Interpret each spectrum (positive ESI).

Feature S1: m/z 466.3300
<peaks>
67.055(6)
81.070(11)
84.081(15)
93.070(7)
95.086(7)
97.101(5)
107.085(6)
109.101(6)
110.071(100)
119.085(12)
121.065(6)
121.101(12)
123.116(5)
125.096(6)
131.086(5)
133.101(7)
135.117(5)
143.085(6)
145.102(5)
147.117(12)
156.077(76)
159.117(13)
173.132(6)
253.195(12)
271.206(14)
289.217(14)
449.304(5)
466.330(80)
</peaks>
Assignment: Low-mass fragments fit 173.132 C13H17+, 159.117 C12H15+, 156.077 C6H10N3O2+, 147.117 C11H15+, 143.085 C11H11+, 133.101 C10H13+, 125.096 C8H13O+, 121.101 C9H13+, 121.065 C8H9O+, 119.085 C9H11+, 110.071 C5H8N3+, 109.101 C8H13+, 107.085 C8H11+, 97.101 C7H13+, 95.086 C7H11+, 93.070 C7H9+, 84.081 C5H10N+, 81.070 C6H9+, 67.055 C5H7+. Commonly read as 110.071 (histidine immonium), 84.081 (lysine or pipecolate immonium), though other structures fit. Tentative formulas, best first: C22H48N3O5S+ (100% of fragment height). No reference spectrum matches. It comes off at 258 s.

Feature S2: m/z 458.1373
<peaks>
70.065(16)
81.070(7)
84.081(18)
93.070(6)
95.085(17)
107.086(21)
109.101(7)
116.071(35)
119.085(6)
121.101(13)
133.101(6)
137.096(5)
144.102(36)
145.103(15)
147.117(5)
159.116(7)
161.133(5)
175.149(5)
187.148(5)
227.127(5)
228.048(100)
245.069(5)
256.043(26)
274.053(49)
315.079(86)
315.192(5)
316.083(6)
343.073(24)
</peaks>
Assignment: Low-mass fragments fit 159.116 C12H15+, 147.117 C11H15+, 144.102 C7H14NO2+, 133.101 C10H13+, 121.101 C9H13+, 119.085 C9H11+, 116.071 C5H10NO2+, 109.101 C8H13+, 107.086 C8H11+, 95.085 C7H11+, 93.070 C7H9+, 84.081 C5H10N+, 81.070 C6H9+, 70.065 C4H8N+. Commonly read as 84.081 (lysine or pipecolate immonium), 70.065 (proline immonium), though other structures fit. Tentative formulas, best first: C22H24N3O6S+ (90% of fragment height). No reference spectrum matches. It comes off at 254 s.

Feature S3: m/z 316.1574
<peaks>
67.054(4)
69.070(15) C5H9+
81.070(7) C6H9+
84.080(3)
91.054(3)
93.070(4) C7H9+
95.085(7) C7H11+
100.022(4)
105.070(4)
107.086(5) C8H11+
109.064(3)
109.101(3)
112.022(5) C5H6NS+
131.086(4) C10H11+
145.019(7)
145.101(4)
146.026(4) C5H8NO2S+
158.027(22) C6H8NO2S+
159.117(4)
184.115(4) C10H18NS+
201.090(4)
210.131(18) C12H20NS+
212.201(12) C13H26NO+
217.810(3)
252.196(3)
256.136(100) C13H22NO2S+ loss of C2H4O2
270.152(21) C14H24NO2S+ loss of CH2O2
316.157(34) C15H26NO4S+ precursor
</peaks>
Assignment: Ion formula probably C15H26NO4S+. This scan alone may not settle the call. It comes off at 254 s.

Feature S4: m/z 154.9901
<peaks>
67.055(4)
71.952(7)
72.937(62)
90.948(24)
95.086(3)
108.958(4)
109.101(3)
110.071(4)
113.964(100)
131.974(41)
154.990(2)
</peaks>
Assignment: Reads as inorganic or metal-containing ion. It comes off at 254 s.

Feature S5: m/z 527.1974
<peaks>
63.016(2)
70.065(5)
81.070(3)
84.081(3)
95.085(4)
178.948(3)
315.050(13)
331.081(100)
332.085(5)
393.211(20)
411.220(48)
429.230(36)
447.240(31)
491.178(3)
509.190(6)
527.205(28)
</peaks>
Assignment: Losses from the precursor: SO3 to 447.240. Low-mass fragments fit 70.065 C4H8N+. No confident formula. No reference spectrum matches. It comes off at 259 s.

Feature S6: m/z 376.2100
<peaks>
67.055(13) C5H7+
79.054(5) C6H7+
81.070(12) C6H9+
93.070(13) C7H9+
95.086(11) C7H11+
105.070(4)
107.049(4)
107.086(9) C8H11+
109.101(4) C8H13+
119.073(5)
121.101(4) C9H13+
131.049(4) C9H7O+
131.086(9) C10H11+
133.065(10) C9H9O+
133.101(5) C10H13+
134.059(17) C8H8NO+
135.117(4) C10H15+
145.065(5) C10H9O+
157.065(10) C11H9O+
161.059(4) C10H9O2+
216.103(12)
228.047(5)
295.167(5)
312.195(100) C20H26NO2+ loss of CH2O2 + H2O
313.176(24)
330.206(41) C20H28NO3+ loss of CH2O2
359.183(5)
376.211(8) C21H30NO5+ precursor
</peaks>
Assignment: Ion formula probably C21H30NO5+. It comes off at 255 s.

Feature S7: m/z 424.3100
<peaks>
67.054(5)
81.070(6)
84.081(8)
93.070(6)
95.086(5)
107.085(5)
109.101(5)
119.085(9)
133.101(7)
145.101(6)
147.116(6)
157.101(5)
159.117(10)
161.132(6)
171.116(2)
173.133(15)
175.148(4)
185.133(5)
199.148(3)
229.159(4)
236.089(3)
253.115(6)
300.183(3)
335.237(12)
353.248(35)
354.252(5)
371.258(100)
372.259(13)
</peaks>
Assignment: Low-mass fragments fit 173.133 C13H17+, 161.132 C12H17+, 159.117 C12H15+, 157.101 C12H13+, 147.116 C11H15+, 145.101 C11H13+, 133.101 C10H13+, 119.085 C9H11+, 107.085 C8H11+, 93.070 C7H9+, 84.081 C5H10N+, 81.070 C6H9+. No confident formula. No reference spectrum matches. It comes off at 252 s.

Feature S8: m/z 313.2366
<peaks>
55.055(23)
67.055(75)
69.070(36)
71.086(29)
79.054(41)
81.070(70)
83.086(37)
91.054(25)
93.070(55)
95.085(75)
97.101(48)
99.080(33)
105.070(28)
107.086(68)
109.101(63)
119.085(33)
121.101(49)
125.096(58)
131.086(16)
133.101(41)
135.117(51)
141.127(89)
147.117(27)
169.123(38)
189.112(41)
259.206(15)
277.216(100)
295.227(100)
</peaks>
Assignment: Losses from the precursor: H2O to 295.227, 2 H2O to 277.216, 3 H2O to 259.206. Low-mass fragments fit 169.123 C10H17O2+, 141.127 C9H17O+, 135.117 C10H15+, 125.096 C8H13O+, 121.101 C9H13+, 109.101 C8H13+, 107.086 C8H11+, 105.070 C8H9+, 99.080 C6H11O+, 97.101 C7H13+, 95.085 C7H11+, 93.070 C7H9+, 91.054 C7H7+, 83.086 C6H11+, 81.070 C6H9+, 79.054 C6H7+, 71.086 C5H11+, 69.070 C5H9+, 67.055 C5H7+, 55.055 C4H7+. Commonly read as 91.054 (benzyl or tropylium), though other structures fit. No confident formula. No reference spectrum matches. It comes off at 251 s.

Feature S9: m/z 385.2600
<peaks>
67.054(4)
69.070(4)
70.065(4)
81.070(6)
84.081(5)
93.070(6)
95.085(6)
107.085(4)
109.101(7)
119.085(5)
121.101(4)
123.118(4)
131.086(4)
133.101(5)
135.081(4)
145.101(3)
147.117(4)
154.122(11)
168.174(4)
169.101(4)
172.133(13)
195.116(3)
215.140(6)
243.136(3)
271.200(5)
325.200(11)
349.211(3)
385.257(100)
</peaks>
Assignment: Low-mass fragments fit 172.133 C9H18NO2+, 169.101 C13H13+, 168.174 C11H22N+, 154.122 C9H16NO+, 147.117 C11H15+, 145.101 C11H13+, 135.081 C9H11O+, 133.101 C10H13+, 131.086 C10H11+, 121.101 C9H13+, 119.085 C9H11+, 109.101 C8H13+, 107.085 C8H11+, 95.085 C7H11+, 93.070 C7H9+, 84.081 C5H10N+, 81.070 C6H9+, 70.065 C4H8N+, 69.070 C5H9+, 67.054 C5H7+. Commonly read as 84.081 (lysine or pipecolate immonium), 70.065 (proline immonium), though other structures fit. No confident formula. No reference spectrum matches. It comes off at 251 s.

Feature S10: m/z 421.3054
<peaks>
54.001(4)
76.098(3)
81.070(6) C6H9+
83.085(4) C6H11+
84.081(44) C5H10N+
95.085(6) C7H11+
105.069(6) C8H9+
107.086(7) C8H11+
109.101(12) C8H13+
110.059(3) C6H8NO+
119.086(5) C9H11+
128.070(3) C6H10NO2+
130.086(5) C6H12NO2+
133.101(6) C10H13+
150.128(4) C10H16N+
175.147(4)
187.113(6) C13H15O+
242.075(4)
292.228(17) C18H30NO2+
294.242(7) C18H32NO2+
296.195(4)
358.274(8) C23H36NO2+ loss of CH5NO2
360.289(36) C23H38NO2+ loss of CH3NO2
376.284(20) C23H38NO3+ loss of CH3NO
385.240(6)
393.066(4)
403.251(5)
421.305(100) C24H41N2O4+ precursor
</peaks>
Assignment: Ion formula probably C24H41N2O4+. It comes off at 252 s.

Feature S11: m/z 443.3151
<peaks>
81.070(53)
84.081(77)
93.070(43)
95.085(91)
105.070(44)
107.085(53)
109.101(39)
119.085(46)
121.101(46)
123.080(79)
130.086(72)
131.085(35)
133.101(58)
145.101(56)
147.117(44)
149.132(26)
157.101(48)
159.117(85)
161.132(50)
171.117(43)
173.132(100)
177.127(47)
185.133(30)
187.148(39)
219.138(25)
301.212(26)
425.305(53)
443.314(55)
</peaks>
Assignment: Losses from the precursor: H2O to 425.305. Low-mass fragments fit 173.132 C13H17+, 171.117 C13H15+, 161.132 C12H17+, 159.117 C12H15+, 157.101 C12H13+, 149.132 C11H17+, 147.117 C11H15+, 145.101 C11H13+, 133.101 C10H13+, 131.085 C10H11+, 130.086 C6H12NO2+, 123.080 C8H11O+, 121.101 C9H13+, 119.085 C9H11+, 109.101 C8H13+, 107.085 C8H11+, 105.070 C8H9+, 95.085 C7H11+, 93.070 C7H9+, 84.081 C5H10N+, 81.070 C6H9+. Commonly read as 84.081 (lysine or pipecolate immonium), though other structures fit. No confident formula. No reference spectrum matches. It comes off at 252 s.

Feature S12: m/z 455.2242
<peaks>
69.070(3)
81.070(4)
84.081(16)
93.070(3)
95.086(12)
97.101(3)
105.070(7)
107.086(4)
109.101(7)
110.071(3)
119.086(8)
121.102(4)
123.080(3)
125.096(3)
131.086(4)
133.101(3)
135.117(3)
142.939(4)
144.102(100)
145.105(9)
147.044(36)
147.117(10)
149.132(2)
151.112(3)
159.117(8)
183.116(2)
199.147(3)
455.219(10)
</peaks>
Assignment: Low-mass fragments fit 159.117 C12H15+, 147.117 C11H15+, 144.102 C7H14NO2+, 119.086 C9H11+, 109.101 C8H13+, 105.070 C8H9+, 95.086 C7H11+, 84.081 C5H10N+. Commonly read as 84.081 (lysine or pipecolate immonium), though other structures fit. No confident formula. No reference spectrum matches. It comes off at 255 s.

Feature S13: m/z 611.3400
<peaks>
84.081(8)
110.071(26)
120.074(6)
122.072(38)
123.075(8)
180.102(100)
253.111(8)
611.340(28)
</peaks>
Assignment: Low-mass fragments fit 110.071 C5H8N3+, 84.081 C5H10N+. Commonly read as 110.071 (histidine immonium), though other structures fit. No confident formula. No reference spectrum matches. It comes off at 258 s.

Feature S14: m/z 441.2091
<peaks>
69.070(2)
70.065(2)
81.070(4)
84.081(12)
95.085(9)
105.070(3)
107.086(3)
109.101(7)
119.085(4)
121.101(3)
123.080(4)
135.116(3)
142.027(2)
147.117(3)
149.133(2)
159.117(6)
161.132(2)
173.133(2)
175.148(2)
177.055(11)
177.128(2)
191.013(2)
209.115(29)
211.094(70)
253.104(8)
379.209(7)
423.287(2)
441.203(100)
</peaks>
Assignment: Low-mass fragments fit 159.117 C12H15+, 123.080 C8H11O+, 119.085 C9H11+, 109.101 C8H13+, 95.085 C7H11+, 84.081 C5H10N+, 81.070 C6H9+. Commonly read as 84.081 (lysine or pipecolate immonium), though other structures fit. No confident formula. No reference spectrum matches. It comes off at 257 s.

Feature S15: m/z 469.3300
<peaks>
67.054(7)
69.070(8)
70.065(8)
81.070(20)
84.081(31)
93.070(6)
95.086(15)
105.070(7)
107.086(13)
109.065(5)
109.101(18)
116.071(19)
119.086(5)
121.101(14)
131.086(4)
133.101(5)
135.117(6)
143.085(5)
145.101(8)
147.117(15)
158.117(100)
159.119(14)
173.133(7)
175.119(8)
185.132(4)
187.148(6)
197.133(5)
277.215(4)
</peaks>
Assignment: Low-mass fragments fit 158.117 C8H16NO2+, 147.117 C11H15+, 145.101 C11H13+, 135.117 C10H15+, 133.101 C10H13+, 121.101 C9H13+, 119.086 C9H11+, 116.071 C5H10NO2+, 109.101 C8H13+, 107.086 C8H11+, 105.070 C8H9+, 95.086 C7H11+, 93.070 C7H9+, 84.081 C5H10N+, 81.070 C6H9+, 70.065 C4H8N+, 69.070 C5H9+, 67.054 C5H7+. Commonly read as 84.081 (lysine or pipecolate immonium), though other structures fit. No confident formula. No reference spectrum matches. It comes off at 251 s.

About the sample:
Species: Mus musculus
Instrument: Q Exactive
Latitude and longitude as deposited: 42.06 N, 87.67 W
Method: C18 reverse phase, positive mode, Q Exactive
Sleep: sleep deprivation
Extract: methanol-water (1:1)
Treatment: BBS (control)
Material: stool
Strain: C57BL/6N
Time: post stress
Project: ONR Primary - Stool
